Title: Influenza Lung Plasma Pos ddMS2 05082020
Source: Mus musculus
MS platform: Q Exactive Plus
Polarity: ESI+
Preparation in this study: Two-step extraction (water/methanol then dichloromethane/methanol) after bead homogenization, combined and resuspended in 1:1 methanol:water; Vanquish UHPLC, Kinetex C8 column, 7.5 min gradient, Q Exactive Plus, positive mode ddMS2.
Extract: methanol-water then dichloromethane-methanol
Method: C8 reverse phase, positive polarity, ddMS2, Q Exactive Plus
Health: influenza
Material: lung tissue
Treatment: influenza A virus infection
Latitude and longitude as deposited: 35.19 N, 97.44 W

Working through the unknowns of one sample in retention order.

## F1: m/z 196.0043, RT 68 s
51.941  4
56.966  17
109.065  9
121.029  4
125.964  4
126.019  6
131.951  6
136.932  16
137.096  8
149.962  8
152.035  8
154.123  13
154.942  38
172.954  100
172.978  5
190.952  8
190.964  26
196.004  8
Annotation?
Likely inorganic or metal-containing ion.

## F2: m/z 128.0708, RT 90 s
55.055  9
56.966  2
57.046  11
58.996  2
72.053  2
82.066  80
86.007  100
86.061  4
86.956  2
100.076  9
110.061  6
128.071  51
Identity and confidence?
Composition C6H10NO2+; not identified further.

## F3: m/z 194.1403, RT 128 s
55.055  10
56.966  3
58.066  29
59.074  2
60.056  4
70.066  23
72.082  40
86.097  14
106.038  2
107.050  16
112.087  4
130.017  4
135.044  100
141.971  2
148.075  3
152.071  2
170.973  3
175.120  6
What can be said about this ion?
Low-mass fragments fit 86.097 C5H12N+, 72.082 C4H10N+, 58.066 C3H8N+.

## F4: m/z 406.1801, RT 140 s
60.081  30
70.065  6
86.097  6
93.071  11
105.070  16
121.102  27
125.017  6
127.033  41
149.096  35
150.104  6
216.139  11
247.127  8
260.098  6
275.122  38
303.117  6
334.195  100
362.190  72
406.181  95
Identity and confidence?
Low-mass fragments fit 121.102 C9H13+, 105.070 C8H9+, 93.071 C7H9+, 86.097 C5H12N+, 70.065 C4H8N+, 60.081 C3H10N+. Ranked ion formulas (unconfirmed): C20H28N3O4S+, score 0.11.

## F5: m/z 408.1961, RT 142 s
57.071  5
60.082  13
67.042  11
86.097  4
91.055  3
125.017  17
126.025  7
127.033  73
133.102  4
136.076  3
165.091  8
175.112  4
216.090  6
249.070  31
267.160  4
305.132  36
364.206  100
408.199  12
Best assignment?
Low-mass fragments fit 60.082 C3H10N+, 57.071 C4H9+.

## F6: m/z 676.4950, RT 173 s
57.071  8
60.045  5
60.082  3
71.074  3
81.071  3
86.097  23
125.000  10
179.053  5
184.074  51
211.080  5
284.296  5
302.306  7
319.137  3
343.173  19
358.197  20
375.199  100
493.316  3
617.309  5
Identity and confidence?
Low-mass fragments fit 86.097 C5H12N+, 57.071 C4H9+.

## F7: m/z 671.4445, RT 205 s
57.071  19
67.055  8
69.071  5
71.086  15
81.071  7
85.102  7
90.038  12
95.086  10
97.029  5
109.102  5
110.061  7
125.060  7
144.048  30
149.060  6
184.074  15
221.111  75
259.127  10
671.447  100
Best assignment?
Low-mass fragments fit 110.061 C6H8NO+, 109.102 C8H13+, 97.029 C5H5O2+, 95.086 C7H11+, 85.102 C6H13+, 81.071 C6H9+, 71.086 C5H11+, 69.071 C5H9+, 67.055 C5H7+, 57.071 C4H9+.

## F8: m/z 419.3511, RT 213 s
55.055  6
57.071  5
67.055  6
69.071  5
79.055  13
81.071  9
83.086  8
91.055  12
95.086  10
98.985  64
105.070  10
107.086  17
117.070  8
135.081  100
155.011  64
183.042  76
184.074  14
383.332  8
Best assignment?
Tentative composition C27H47O3+. Possibly formed in the source. Much of the strong signal is not assigned to this ion.

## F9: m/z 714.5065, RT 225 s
55.055  11 "C4H7+"
60.082  8 "C3H10N+"
67.055  27 "C5H7+"
69.071  15 "C5H9+"
79.055  8 "C6H7+"
81.071  24 "C6H9+"
83.086  10 "C6H11+"
86.097  34 "C5H12N+"
93.071  11 "C7H9+"
95.086  21 "C7H11+"
98.985  5
107.086  6 "C8H11+"
109.101  5 "C8H13+"
121.102  5 "C9H13+"
125.000  25
146.982  5 "C2H5NaO4P+"
184.074  100
573.489  62 "C35H66NaO4+"
Identity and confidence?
Tentative composition C37H74NNaO8P+. This ion alone may not settle the call.

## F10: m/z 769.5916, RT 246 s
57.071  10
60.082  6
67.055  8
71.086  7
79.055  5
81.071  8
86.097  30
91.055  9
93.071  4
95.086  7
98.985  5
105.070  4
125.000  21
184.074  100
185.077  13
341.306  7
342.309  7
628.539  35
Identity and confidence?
Likely the lipid PC O-36:4 (C44H82NO7P, [M+H]+). What was isolated is the M+1 isotope of that ion.

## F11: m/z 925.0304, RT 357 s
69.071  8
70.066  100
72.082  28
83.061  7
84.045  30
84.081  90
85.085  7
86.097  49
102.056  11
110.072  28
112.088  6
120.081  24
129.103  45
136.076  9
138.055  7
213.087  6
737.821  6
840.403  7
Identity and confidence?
Low-mass fragments fit 120.081 C8H10N+, 110.072 C5H8N3+, 102.056 C4H8NO2+, 86.097 C5H12N+, 84.081 C5H10N+, 84.045 C4H6NO+, 83.061 C4H7N2+, 72.082 C4H10N+, 70.066 C4H8N+, 69.071 C5H9+.

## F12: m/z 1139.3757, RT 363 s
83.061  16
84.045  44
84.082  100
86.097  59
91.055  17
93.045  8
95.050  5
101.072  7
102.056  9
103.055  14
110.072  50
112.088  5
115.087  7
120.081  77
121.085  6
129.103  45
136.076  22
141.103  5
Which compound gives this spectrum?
Low-mass fragments fit 120.081 C8H10N+, 115.087 C5H11N2O+, 110.072 C5H8N3+, 103.055 C8H7+, 102.056 C4H8NO2+, 101.072 C4H9N2O+, 93.045 C5H5N2+, 91.055 C7H7+, 86.097 C5H12N+, 84.082 C5H10N+, 84.045 C4H6NO+, 83.061 C4H7N2+.

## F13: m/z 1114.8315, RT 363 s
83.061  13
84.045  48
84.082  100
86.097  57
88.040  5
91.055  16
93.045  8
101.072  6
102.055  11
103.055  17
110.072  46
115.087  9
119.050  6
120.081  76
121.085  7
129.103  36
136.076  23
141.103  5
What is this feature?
Low-mass fragments fit 120.081 C8H10N+, 115.087 C5H11N2O+, 110.072 C5H8N3+, 103.055 C8H7+, 102.055 C4H8NO2+, 101.072 C4H9N2O+, 93.045 C5H5N2+, 91.055 C7H7+, 86.097 C5H12N+, 84.082 C5H10N+, 84.045 C4H6NO+, 83.061 C4H7N2+.

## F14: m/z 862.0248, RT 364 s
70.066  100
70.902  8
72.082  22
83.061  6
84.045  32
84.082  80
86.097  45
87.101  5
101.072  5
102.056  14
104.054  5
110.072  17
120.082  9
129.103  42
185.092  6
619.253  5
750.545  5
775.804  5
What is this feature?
Low-mass fragments fit 120.082 C8H10N+, 110.072 C5H8N3+, 102.056 C4H8NO2+, 101.072 C4H9N2O+, 86.097 C5H12N+, 84.082 C5H10N+, 84.045 C4H6NO+, 83.061 C4H7N2+, 72.082 C4H10N+, 70.066 C4H8N+.

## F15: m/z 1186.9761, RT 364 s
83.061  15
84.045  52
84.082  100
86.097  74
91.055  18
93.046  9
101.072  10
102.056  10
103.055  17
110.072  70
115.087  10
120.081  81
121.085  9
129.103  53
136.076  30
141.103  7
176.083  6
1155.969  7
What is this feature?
Low-mass fragments fit 141.103 C7H13N2O+, 136.076 C8H10NO+, 120.081 C8H10N+, 115.087 C5H11N2O+, 110.072 C5H8N3+, 103.055 C8H7+, 102.056 C4H8NO2+, 101.072 C4H9N2O+, 93.046 C5H5N2+, 91.055 C7H7+, 86.097 C5H12N+, 84.082 C5H10N+, 84.045 C4H6NO+, 83.061 C4H7N2+.

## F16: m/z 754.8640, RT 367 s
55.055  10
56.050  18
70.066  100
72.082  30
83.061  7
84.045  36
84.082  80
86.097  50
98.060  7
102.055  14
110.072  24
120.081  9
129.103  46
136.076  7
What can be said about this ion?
Low-mass fragments fit 120.081 C8H10N+, 110.072 C5H8N3+, 102.055 C4H8NO2+, 86.097 C5H12N+, 84.082 C5H10N+, 84.045 C4H6NO+, 83.061 C4H7N2+, 72.082 C4H10N+, 70.066 C4H8N+, 56.050 C3H6N+, 55.055 C4H7+.

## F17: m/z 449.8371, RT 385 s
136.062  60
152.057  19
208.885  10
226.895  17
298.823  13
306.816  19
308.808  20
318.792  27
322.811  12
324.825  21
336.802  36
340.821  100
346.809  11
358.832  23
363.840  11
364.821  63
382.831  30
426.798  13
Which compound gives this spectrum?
Likely inorganic or metal-containing ion.
